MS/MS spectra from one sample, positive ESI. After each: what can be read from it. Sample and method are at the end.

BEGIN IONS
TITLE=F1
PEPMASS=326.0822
102.048 1
109.044 1 C7H6F+
129.050 2
130.056 1
131.038 1 C5H8ClN2+
133.045 1 C9H6F+
249.091 2
255.073 1
258.039 2
259.024 1
273.067 1
274.084 1
284.042 1
285.043 2
289.054 3
290.102 2
291.113 12
292.116 1
309.056 1 C18H11ClFN2+ (loss of NH3)
326.082 100 C18H14ClFN3+ (precursor)
END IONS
Tentatively Midazolam, Cc1ncc2n1-c1ccc(Cl)cc1C(c1ccccc1F)=NC2 (C18H13ClFN3, [M+H]+). This scan alone may not settle the call. Estimated probability 0.58. Observed at 7.4 min.
Ranked candidates for C18H13ClFN3 [M+H]+: Midazolam, Cc1ncc2n1-c1ccc(Cl)cc1C(c1ccccc1F)=NC2, p=58%; something else, p=42%

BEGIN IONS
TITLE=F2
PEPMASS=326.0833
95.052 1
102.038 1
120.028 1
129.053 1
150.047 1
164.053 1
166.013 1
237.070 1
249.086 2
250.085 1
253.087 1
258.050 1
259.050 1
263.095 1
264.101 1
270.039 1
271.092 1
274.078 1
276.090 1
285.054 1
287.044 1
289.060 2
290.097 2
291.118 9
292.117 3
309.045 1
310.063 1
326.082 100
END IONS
Tentatively Midazolam, Cc1ncc2n1-c1ccc(Cl)cc1C(c1ccccc1F)=NC2 (C18H13ClFN3, [M+H]+). Observed at 7.4 min.

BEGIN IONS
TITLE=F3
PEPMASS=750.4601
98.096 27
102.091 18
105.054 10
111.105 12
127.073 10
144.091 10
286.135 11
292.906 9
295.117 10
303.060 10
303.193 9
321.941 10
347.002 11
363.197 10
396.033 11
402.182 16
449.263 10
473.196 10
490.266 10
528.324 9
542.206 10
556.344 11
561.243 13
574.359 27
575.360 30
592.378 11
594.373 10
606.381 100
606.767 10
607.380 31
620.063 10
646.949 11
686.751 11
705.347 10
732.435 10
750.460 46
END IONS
Fragments with one fitting formula: 105.054 C4H9O3+, 98.096 C6H12N+. No formula scored well. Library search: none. Observed at 7.4 min.

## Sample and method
Organism or sample type: Homo sapiens
Acquired on: micrOTOF-Q II
This injection: material: blood; method: reverse phase C18, ESI positive, micrOTOF-Q II; clinical group: COVID-19 (SARS-CoV-2), hospitalized; extract: acetonitrile-methanol (1:1)
Dataset: Randomized clinical trial for the treatment of moderate to severe cases of the disease caused by the new coronavirus-2019 with chloroquine and placebo versus chloroquine and colchicine
